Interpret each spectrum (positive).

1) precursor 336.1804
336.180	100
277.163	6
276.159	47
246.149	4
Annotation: Ion formula probably C18H26NO5+. Estimated probability 0.85. Observed at 3.4 min.
Peaks: 336.180: C18H26NO5+ (precursor) | 276.159: C16H22NO3+ (loss of C2H4O2) | 246.149: C15H20NO2+ (loss of C3H6O3)

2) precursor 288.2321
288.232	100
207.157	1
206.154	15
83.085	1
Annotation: Ion C19H30NO+, likely [M+H]+ of C19H29NO; structure open. Estimated probability 0.80. Observed at 4.1 min.
Possible structures for C19H29NO [M+H]+ (probability): 0.22 3-[(3R,4R)-1-cyclohexyl-3,4-dimethylpiperidin-4-yl]phenol, CC1CN(C2CCCCC2)CCC1(C)c1cccc(O)c1 | 0.78 something else
Peaks: 288.232: C19H30NO+ (precursor) | 206.154: C13H20NO+ (loss of C6H10) | 83.085: C6H11+

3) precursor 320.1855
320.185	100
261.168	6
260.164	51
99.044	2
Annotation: Ion formula probably C18H26NO4+. Estimated probability 0.63. Observed at 3.5 min.
Peaks: 320.185: C18H26NO4+ (precursor) | 260.164: C16H22NO2+ (loss of C2H4O2) | 99.044: C5H7O2+

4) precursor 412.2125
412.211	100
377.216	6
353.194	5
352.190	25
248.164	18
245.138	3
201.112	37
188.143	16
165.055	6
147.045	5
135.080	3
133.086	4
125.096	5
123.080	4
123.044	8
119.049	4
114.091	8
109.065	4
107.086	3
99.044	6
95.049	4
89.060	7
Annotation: Tentative formulas, best first: C24H30NO5+ (score 0.30, explains 87%). Neutral losses: C2H4O2 to 352.190. By mass alone: 135.080 C9H11O+, 133.086 C6H13O3+, 125.096 C8H13O+, 123.080 C8H11O+, 123.044 C7H7O2+, 114.091 C6H12NO+, 109.065 C7H9O+, 107.086 C8H11+, 99.044 C5H7O2+, 95.049 C6H7O+, 89.060 C4H9O2+. Commonly read as 89.060 (polyethylene glycol unit), though other structures fit. Observed at 3.8 min.

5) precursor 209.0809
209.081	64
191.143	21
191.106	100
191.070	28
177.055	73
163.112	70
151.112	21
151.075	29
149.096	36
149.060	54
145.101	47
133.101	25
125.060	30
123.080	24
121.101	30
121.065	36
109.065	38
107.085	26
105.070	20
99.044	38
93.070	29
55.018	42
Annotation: Ion C11H13O4+, likely [M+H]+ of C11H12O4; structure open. Estimated probability 0.92. Observed at 3.5 min.
Possible structures for C11H14O5 [M+H-H2O]+ (probability): 0.12 Genipin, COC(=O)C1=COC(O)C2C(CO)=CCC12 | 0.88 something else
Peaks: 209.081: C11H13O4+ (precursor) | 191.070: C11H11O3+ (loss of H2O) | 177.055: C10H9O3+ (loss of CH4O) | 151.075: C9H11O2+ (loss of C2H2O2) | 149.060: C9H9O2+ (loss of C2H4O2) | 125.060: C7H9O2+ (loss of C4H4O2) | 123.080: C8H11O+ (loss of C3H2O3) | 121.101: C9H13+ (loss of C2O4) | 121.065: C8H9O+ (loss of C3H4O3) | 109.065: C7H9O+ | 107.085: C8H11+ | 105.070: C8H9+ | 99.044: C5H7O2+ | 93.070: C7H9+ | 55.018: C3H3O+

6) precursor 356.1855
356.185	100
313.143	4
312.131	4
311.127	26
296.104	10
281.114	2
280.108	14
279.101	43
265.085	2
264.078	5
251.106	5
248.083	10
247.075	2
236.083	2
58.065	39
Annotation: [M]+ of C21H26NO4; a weak lead is COc1cc2c(cc1OC)-c1c(O)c(OC)cc3c1C(C2)[N+](C)(C)CC3 or something close to it. Likely class: Aporphines. Estimated probability 0.52. Observed at 3.2 min.
Possible structures for C21H26NO4 [M]+ (probability): 0.21 Xanthoplanine, COc1cc2c(cc1O)CC1c3c(cc(OC)c(OC)c3-2)CC[N+]1(C)C | 0.16 Menisperine, COc1ccc2c(c1O)-c1c(OC)c(OC)cc3c1C(C2)[N+](C)(C)CC3 | 0.06 COc1cc2c(cc1OC)-c1c(O)c(OC)cc3c1C(C2)[N+](C)(C)CC3 | 0.06 N-Methylcorydine, COc1cc2c3c(c1O)-c1c(ccc(OC)c1OC)CC3[N+](C)(C)CC2 | 0.03 COc1ccc2c(c1O)-c1c(OC)c(OC)cc3c1C(C2)C[N+](C)(C)C3 | 0.48 something else
Peaks: 356.185: C21H26NO4+ (precursor) | 313.143: C19H21O4+ (loss of C2H5N) | 311.127: C19H19O4+ (loss of C2H7N) | 296.104: C18H16O4+• | 279.101: C18H15O3+ (loss of C3H11NO) | 251.106: C17H15O2+ | 58.065: C3H8N+

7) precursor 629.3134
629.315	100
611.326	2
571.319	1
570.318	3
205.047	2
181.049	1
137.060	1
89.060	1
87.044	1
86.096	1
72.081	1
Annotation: By mass alone: 137.060 C8H9O2+, 89.060 C4H9O2+, 87.044 C4H7O2+, 86.096 C5H12N+, 72.081 C4H10N+. Commonly read as 89.060 (polyethylene glycol unit), 86.096 (leucine or isoleucine immonium), though other structures fit. Observed at 3.3 min.

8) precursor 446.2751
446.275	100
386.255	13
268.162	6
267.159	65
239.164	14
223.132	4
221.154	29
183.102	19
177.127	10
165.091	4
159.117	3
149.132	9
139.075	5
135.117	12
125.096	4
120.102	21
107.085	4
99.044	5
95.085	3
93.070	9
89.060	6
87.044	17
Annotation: Tentative formulas, best first: C22H40NO8+ (score 0.73, explains 91%). Assuming C22H40NO8+: fragment formulas: 267.159 C15H23O4+, 239.164 C14H23O3+, 223.132 C13H19O3+, 221.154 C14H21O2+, 183.102 C10H15O3+, 177.127 C12H17O+, 165.091 C10H13O2+, 159.117 C12H15+, 149.132 C11H17+, 139.075 C8H11O2+, 135.117 C10H15+, 125.096 C8H13O+, 107.085 C8H11+, 99.044 C5H7O2+, 95.085 C7H11+, 93.070 C7H9+, 89.060 C4H9O2+, 87.044 C4H7O2+. Neutral losses: C2H4O2 to 386.255. Observed at 3.9 min.

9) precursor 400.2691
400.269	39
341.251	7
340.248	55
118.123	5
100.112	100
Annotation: Ion formula probably C21H38NO6+. Estimated probability 0.65. Observed at 4.1 min.
Possible structures for C21H37NO6 [M+H]+ (probability): 0.13 CCN(CC)CCOC1OC2OC3(C)CCC4C(C)CCC(C1(C)O)C24OO3 | 0.87 something else
Peaks: 400.269: C21H38NO6+ (precursor) | 340.248: C19H34NO4+ (loss of C2H4O2) | 118.123: C6H16NO+ | 100.112: C6H14N+

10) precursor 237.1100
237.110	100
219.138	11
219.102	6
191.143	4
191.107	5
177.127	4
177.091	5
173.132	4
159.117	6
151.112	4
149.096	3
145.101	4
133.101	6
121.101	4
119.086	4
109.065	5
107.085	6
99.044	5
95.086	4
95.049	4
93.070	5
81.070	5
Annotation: Ion formula C11H18NaO4+; adduct and structure open. Another ion of the same compound would help confirm this. Estimated probability 0.96. Observed at 3.8 min.
Peaks: 237.110: C11H18NaO4+ (precursor) | 177.091: C11H13O2+ (loss of H5NaO2) | 151.112: C10H15O+ (loss of CH3NaO3) | 149.096: C10H13O+ (loss of CH5NaO3) | 145.101: C11H13+ (loss of H5NaO4) | 133.101: C10H13+ | 121.101: C9H13+ | 119.086: C9H11+ | 109.065: C7H9O+ | 107.085: C8H11+ | 99.044: C5H7O2+ | 95.086: C7H11+ | 95.049: C6H7O+ | 93.070: C7H9+ | 81.070: C6H9+

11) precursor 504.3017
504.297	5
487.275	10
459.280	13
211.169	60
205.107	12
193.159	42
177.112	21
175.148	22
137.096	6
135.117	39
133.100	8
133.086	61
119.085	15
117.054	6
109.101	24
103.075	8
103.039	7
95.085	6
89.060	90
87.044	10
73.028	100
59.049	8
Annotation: Ion formula probably C21H46NO12+. Estimated probability 0.56. Observed at 3.3 min.
Possible structures for C21H42O12 [M+NH4]+ (probability): 0.12 O=C(O)CCOCCOCCOCCOCCOCCOCCOCCOCCOCCO | 0.07 COC(=O)COCCOCCOCCOCCOCCOCCOCCOCCOCCO | 0.06 O=COCCOCCOCCOCCOCCOCCOCCOCCOCCOCCO (in silico) | 0.75 something else
Peaks: 504.297: C21H46NO12+ (precursor) | 487.275: C21H43O12+ (loss of NH3) | 459.280: C20H43O11+ (loss of CH3NO) | 211.169: C13H23O2+ | 205.107: C9H17O5+ | 193.159: C13H21O+ | 177.112: C8H17O4+ | 175.148: C13H19+ | 137.096: C9H13O+ | 135.117: C10H15+ | 133.100: C10H13+ | 133.086: C6H13O3+ | 119.085: C9H11+ | 117.054: C5H9O3+ | 109.101: C8H13+ | 103.075: C5H11O2+ | 103.039: C4H7O3+ | 95.085: C7H11+ | 89.060: C4H9O2+ | 87.044: C4H7O2+ | 73.028: C3H5O2+ | 59.049: C3H7O+

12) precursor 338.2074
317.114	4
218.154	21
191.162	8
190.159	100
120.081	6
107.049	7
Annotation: Tentative formulas, best first: C17H28N3O4+ (score 0.74, explains 95%). If right, neutral C17H27N3O4, [M+H]+. Assuming C17H28N3O4+: main product ions: 218.154 C14H20NO+, 190.159 C13H20N+, 120.081 C8H10N+, 107.049 C7H7O+. Observed at 4.1 min.

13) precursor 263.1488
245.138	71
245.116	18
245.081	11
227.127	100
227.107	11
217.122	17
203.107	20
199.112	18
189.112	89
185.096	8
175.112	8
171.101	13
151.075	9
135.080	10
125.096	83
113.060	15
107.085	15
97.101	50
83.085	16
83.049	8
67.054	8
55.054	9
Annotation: Probably MG 9:1;O2, C12H22O6, as [M+H]+. Estimated probability 0.75. Observed at 3.4 min.
Peaks: 245.138: C12H21O5+ (loss of H2O) | 227.127: C12H19O4+ (loss of 2 H2O) | 189.112: C9H17O4+ (loss of C3H6O2) | 171.101: C9H15O3+ (loss of C3H8O3) | 151.075: C9H11O2+ | 135.080: C9H11O+ | 125.096: C8H13O+ | 113.060: C6H9O2+ | 107.085: C8H11+ | 97.101: C7H13+ | 83.085: C6H11+ | 83.049: C5H7O+ | 67.054: C5H7+ | 55.054: C4H7+

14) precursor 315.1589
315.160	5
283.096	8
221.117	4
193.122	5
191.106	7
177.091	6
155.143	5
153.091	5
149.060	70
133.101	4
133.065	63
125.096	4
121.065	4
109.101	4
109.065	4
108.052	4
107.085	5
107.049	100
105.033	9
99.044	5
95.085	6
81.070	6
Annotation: [M+H]+ of C19H22O4; probably Platyphyllonol, O=C(CCc1ccc(O)cc1)CC(O)CCc1ccc(O)cc1 or a near isomer. Likely class: Diarylheptanoids. Estimated probability 0.81. Observed at 4.1 min.
Possible structures for C19H22O4 [M+H]+ (probability): 0.18 Platyphyllonol, O=C(CCc1ccc(O)cc1)CC(O)CCc1ccc(O)cc1 | 0.82 something else
Peaks: 315.160: C19H23O4+ (precursor) | 221.117: C13H17O3+ (loss of C6H6O) | 193.122: C12H17O2+ | 191.106: C12H15O2+ | 177.091: C11H13O2+ | 153.091: C9H13O2+ | 149.060: C9H9O2+ | 133.101: C10H13+ | 133.065: C9H9O+ | 125.096: C8H13O+ | 121.065: C8H9O+ | 109.101: C8H13+ | 109.065: C7H9O+ | 107.085: C8H11+ | 107.049: C7H7O+ | 105.033: C7H5O+ | 99.044: C5H7O2+ | 95.085: C7H11+ | 81.070: C6H9+

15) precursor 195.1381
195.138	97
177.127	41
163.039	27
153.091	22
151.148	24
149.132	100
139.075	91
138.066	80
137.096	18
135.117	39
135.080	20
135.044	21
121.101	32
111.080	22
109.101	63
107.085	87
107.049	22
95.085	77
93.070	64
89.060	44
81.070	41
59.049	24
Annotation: Ion formula C12H19O2+; adduct and structure open. A better scan would help confirm this. Estimated probability 0.98. Observed at 3.9 min.
Peaks: 195.138: C12H19O2+ (precursor) | 177.127: C12H17O+ (loss of H2O) | 153.091: C9H13O2+ (loss of C3H6) | 151.148: C11H19+ (loss of CO2) | 149.132: C11H17+ (loss of CH2O2) | 139.075: C8H11O2+ (loss of C4H8) | 137.096: C9H13O+ (loss of C3H6O) | 135.117: C10H15+ (loss of C2H4O2) | 135.080: C9H11O+ (loss of C3H8O) | 121.101: C9H13+ (loss of C3H6O2) | 111.080: C7H11O+ (loss of C5H8O) | 109.101: C8H13+ (loss of C4H6O2) | 107.085: C8H11+ (loss of C4H8O2) | 107.049: C7H7O+ (loss of C5H12O) | 95.085: C7H11+ | 93.070: C7H9+ | 81.070: C6H9+ | 59.049: C3H7O+

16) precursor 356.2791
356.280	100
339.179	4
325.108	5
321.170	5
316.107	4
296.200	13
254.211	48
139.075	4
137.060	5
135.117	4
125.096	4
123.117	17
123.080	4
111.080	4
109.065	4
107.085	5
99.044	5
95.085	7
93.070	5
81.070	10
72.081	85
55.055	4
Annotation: Ion C20H38NO4+, likely [M+H]+ of C20H37NO4; structure open. Likely class: Fatty Acyls. Estimated probability 0.76. Observed at 4.1 min.
Possible structures for C20H37NO4 [M+H]+ (probability): 0.10 CN1C(C)(C)CC(OC(=O)CCCCCCCCC(=O)O)CC1(C)C | 0.90 something else
Peaks: 356.280: C20H38NO4+ (precursor) | 254.211: C15H28NO2+ | 139.075: C8H11O2+ | 137.060: C8H9O2+ | 135.117: C10H15+ | 125.096: C8H13O+ | 123.117: C9H15+ | 123.080: C8H11O+ | 111.080: C7H11O+ | 109.065: C7H9O+ | 107.085: C8H11+ | 99.044: C5H7O2+ | 95.085: C7H11+ | 93.070: C7H9+ | 81.070: C6H9+ | 72.081: C4H10N+ | 55.055: C4H7+

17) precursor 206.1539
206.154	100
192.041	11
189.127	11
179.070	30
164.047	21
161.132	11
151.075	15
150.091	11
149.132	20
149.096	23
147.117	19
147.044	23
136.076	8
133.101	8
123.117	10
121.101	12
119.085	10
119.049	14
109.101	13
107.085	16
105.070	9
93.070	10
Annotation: Ion C13H20NO+, likely [M+H]+ of C13H19NO; structure open. Estimated probability 0.82. Observed at 4.2 min.
Peaks: 206.154: C13H20NO+ (precursor) | 189.127: C13H17O+ (loss of NH3) | 161.132: C12H17+ (loss of CH3NO) | 150.091: C9H12NO+ (loss of C4H8) | 149.132: C11H17+ (loss of C2H3NO) | 149.096: C10H13O+ (loss of C3H7N) | 147.117: C11H15+ (loss of C2H5NO) | 136.076: C8H10NO+ (loss of C5H10) | 133.101: C10H13+ (loss of C3H7NO) | 123.117: C9H15+ (loss of C4H5NO) | 121.101: C9H13+ (loss of C4H7NO) | 119.085: C9H11+ (loss of C4H9NO) | 119.049: C8H7O+ (loss of C5H13N) | 109.101: C8H13+ (loss of C5H7NO) | 107.085: C8H11+ (loss of C5H9NO) | 105.070: C8H9+ | 93.070: C7H9+

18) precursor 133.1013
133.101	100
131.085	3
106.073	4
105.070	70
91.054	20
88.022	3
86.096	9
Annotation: Neutral losses: C2H4 to 105.070, C3H6 to 91.054. By mass alone: 105.070 C8H9+, 91.054 C7H7+. Commonly read as 91.054 (benzyl or tropylium), though other structures fit. Observed at 3.8 min.

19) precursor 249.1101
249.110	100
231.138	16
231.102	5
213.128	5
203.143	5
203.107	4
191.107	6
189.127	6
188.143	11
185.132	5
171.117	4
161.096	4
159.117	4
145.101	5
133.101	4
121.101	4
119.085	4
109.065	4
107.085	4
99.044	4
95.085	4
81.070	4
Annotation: Ion formula probably C12H18NaO4+. A better scan would help confirm this. Estimated probability 0.73. Observed at 4.1 min.
Peaks: 249.110: C12H18NaO4+ (precursor) | 191.107: C12H15O2+ (loss of H3NaO2) | 161.096: C11H13O+ (loss of CH5NaO3) | 145.101: C11H13+ | 133.101: C10H13+ | 121.101: C9H13+ | 119.085: C9H11+ | 109.065: C7H9O+ | 107.085: C8H11+ | 99.044: C5H7O2+ | 95.085: C7H11+ | 81.070: C6H9+

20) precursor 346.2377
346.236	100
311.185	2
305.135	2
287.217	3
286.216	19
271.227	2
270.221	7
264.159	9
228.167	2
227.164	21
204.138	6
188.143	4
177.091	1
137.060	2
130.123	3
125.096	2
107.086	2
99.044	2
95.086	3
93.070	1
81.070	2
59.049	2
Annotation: Ion C21H32NO3+, likely [M+H]+ of C21H31NO3; structure open. Estimated probability 0.72. Observed at 3.9 min.
Peaks: 346.236: C21H32NO3+ (precursor) | 286.216: C19H28NO+ (loss of C2H4O2) | 270.221: C19H28N+ (loss of C2H4O3) | 264.159: C15H22NO3+ (loss of C6H10) | 227.164: C13H23O3+ | 204.138: C13H18NO+ | 188.143: C13H18N+ | 177.091: C11H13O2+ | 137.060: C8H9O2+ | 130.123: C7H16NO+ | 125.096: C8H13O+ | 107.086: C8H11+ | 99.044: C5H7O2+ | 95.086: C7H11+ | 93.070: C7H9+ | 81.070: C6H9+ | 59.049: C3H7O+

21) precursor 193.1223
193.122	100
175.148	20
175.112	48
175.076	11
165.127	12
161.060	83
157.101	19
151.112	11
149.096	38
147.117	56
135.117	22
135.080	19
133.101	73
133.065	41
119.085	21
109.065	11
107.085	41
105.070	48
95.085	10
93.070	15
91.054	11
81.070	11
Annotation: Ion formula C12H17O2+; adduct and structure open. Estimated probability 1.00. Observed at 4.2 min.
Peaks: 193.122: C12H17O2+ (precursor) | 175.112: C12H15O+ (loss of H2O) | 165.127: C11H17O+ (loss of CO) | 157.101: C12H13+ (loss of 2 H2O) | 151.112: C10H15O+ (loss of C2H2O) | 149.096: C10H13O+ (loss of C2H4O) | 147.117: C11H15+ (loss of CH2O2) | 135.117: C10H15+ (loss of C2H2O2) | 135.080: C9H11O+ (loss of C3H6O) | 133.101: C10H13+ (loss of C2H4O2) | 133.065: C9H9O+ (loss of C3H8O) | 119.085: C9H11+ (loss of C3H6O2) | 109.065: C7H9O+ (loss of C5H8O) | 107.085: C8H11+ (loss of C4H6O2) | 105.070: C8H9+ (loss of C4H8O2) | 95.085: C7H11+ (loss of C5H6O2) | 93.070: C7H9+ | 91.054: C7H7+ | 81.070: C6H9+

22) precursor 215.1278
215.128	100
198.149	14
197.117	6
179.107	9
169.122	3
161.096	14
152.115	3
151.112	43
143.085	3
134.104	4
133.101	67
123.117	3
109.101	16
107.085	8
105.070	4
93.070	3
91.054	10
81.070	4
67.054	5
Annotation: Tentatively the lipid FA 11:2;O2 (C11H18O4, [M+H]+). Estimated probability 0.63. Observed at 3.7 min.
Peaks: 215.128: C11H19O4+ (precursor) | 197.117: C11H17O3+ (loss of H2O) | 179.107: C11H15O2+ (loss of 2 H2O) | 169.122: C10H17O2+ (loss of CH2O2) | 161.096: C11H13O+ (loss of 3 H2O) | 151.112: C10H15O+ (loss of CH2O2 + H2O) | 143.085: C11H11+ (loss of H8O4) | 133.101: C10H13+ (loss of CH6O4) | 123.117: C9H15+ (loss of C2H4O4) | 109.101: C8H13+ | 107.085: C8H11+ | 105.070: C8H9+ | 93.070: C7H9+ | 91.054: C7H7+ | 81.070: C6H9+ | 67.054: C5H7+

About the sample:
Source given for the study: built environment
Mass spectrometer: Q Exactive
Study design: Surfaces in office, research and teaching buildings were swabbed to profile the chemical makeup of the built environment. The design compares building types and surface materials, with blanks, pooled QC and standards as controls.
Sample: material: wood surface swab; extract: 50% ethanol; method: C18 positive ESI Q Exactive Plus; setting: teaching building; surface location: Male Statue
Project: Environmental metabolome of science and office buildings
